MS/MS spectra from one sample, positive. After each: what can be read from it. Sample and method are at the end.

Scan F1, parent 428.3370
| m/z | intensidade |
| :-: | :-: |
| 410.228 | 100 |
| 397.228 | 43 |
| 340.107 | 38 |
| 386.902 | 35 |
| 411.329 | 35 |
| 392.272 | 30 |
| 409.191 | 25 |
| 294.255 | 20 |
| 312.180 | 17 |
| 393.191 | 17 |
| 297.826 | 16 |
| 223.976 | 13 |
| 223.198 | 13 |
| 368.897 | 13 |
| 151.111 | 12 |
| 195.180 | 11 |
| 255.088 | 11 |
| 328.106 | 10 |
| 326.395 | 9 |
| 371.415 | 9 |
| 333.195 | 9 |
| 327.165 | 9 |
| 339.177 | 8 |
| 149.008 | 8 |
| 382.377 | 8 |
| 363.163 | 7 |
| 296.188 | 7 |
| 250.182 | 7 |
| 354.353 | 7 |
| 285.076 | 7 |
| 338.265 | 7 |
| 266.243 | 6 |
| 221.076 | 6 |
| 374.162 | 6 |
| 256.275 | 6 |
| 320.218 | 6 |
Tentative composition C24H46NO5+. This scan alone may not settle the call. Much of the strong signal is not assigned to this ion. Retention 94.6 min. Collision energy 35.

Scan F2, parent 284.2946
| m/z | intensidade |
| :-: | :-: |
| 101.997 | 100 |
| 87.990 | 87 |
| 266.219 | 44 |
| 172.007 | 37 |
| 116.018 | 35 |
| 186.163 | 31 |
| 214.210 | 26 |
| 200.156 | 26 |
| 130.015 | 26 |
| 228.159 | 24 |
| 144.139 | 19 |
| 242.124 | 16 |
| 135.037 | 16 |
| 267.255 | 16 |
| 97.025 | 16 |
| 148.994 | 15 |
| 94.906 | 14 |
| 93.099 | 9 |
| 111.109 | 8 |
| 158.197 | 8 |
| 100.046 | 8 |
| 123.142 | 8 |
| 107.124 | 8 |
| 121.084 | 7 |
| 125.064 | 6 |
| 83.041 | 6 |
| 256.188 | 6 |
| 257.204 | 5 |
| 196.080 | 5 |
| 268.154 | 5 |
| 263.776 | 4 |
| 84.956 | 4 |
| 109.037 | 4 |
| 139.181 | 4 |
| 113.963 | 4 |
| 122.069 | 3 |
Tentative composition C18H38NO+. Much of the strong signal is not assigned to this ion. Retention 95.4 min. Collision energy 35.

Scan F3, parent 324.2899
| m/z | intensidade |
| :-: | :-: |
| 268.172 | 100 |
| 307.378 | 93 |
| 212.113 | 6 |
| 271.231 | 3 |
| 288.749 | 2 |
Tentative composition C20H38NO2+. Much of the strong signal is not assigned to this ion. The spectrum may be mixed. Retention 96.6 min. Collision energy 35.

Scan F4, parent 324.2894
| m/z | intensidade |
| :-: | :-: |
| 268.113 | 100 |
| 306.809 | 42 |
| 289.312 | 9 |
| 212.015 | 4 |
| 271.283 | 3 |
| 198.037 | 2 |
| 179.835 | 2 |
Tentative composition C20H38NO2+. Much of the strong signal is not assigned to this ion. Retention 97.6 min. Collision energy 35.

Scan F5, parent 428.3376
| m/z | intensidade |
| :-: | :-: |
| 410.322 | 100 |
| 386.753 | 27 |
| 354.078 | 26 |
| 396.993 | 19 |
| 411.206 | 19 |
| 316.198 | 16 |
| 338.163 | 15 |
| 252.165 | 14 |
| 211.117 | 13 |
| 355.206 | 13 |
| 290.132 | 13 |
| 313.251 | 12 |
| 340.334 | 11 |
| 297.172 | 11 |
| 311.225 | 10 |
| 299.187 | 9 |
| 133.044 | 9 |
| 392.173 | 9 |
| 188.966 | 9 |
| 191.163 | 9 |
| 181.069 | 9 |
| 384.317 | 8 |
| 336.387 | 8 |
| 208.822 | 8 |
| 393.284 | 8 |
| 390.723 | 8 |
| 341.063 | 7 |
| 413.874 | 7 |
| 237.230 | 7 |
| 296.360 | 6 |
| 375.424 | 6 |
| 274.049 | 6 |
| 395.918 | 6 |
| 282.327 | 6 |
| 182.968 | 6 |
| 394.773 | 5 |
Tentative composition C24H46NO5+. Much of the strong signal is not assigned to this ion. Retention 98.3 min. Collision energy 35.

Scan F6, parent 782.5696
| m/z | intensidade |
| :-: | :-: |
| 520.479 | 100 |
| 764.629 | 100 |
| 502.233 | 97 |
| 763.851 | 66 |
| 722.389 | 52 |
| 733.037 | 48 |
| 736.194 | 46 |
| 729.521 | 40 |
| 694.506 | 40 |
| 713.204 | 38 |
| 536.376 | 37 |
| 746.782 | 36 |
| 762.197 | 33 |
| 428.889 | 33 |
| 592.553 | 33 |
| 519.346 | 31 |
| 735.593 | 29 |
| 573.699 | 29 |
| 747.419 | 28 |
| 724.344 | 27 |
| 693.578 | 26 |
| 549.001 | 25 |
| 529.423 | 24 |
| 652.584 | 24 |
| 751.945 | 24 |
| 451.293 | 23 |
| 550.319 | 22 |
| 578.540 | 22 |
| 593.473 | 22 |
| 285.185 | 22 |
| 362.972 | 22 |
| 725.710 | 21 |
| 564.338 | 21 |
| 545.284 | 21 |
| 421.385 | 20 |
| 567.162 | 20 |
Tentative composition C44H81NO8P+. Much of the strong signal is not assigned to this ion. Retention 100.7 min. Collision energy 35.

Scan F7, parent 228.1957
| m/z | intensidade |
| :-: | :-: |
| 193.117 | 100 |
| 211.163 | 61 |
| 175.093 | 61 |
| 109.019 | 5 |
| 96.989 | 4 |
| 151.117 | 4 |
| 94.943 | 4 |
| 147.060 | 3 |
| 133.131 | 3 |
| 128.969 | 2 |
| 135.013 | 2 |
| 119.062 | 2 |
Tentative composition C13H26NO2+. Much of the strong signal is not assigned to this ion. Retention 101.0 min. Collision energy 35.

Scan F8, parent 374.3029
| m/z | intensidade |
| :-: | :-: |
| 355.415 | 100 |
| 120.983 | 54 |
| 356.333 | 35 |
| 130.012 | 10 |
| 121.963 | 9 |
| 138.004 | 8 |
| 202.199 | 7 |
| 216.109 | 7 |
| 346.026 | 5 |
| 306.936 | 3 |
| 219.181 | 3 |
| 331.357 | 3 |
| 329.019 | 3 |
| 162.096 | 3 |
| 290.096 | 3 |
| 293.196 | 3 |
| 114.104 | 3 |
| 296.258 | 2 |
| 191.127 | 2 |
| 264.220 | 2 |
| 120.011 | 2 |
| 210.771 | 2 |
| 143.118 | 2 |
Ion formula C22H41NNaO2+; adduct and structure open. This ion alone may not settle the call. Much of the strong signal is not assigned to this ion. Retention 102.5 min. Collision energy 35.

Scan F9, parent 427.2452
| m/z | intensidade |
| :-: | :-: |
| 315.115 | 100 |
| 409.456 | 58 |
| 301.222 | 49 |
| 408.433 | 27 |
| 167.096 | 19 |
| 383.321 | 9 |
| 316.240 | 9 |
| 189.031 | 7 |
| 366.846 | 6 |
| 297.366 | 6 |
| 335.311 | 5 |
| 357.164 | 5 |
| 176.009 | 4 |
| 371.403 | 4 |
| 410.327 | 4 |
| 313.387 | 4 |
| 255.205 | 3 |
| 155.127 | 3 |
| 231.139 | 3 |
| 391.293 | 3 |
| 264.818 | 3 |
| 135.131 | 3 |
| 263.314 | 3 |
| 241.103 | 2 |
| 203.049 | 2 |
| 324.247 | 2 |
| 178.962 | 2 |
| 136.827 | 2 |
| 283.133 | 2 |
Tentative composition C24H36NaO5+. Much of the strong signal is not assigned to this ion. Retention 102.7 min. Collision energy 35.

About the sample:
Instrument: LTQ-FT (Thermo Fisher Scientific)
Sample metadata: a blank or control run
Title: LC-MS analysis of parsley
Accession: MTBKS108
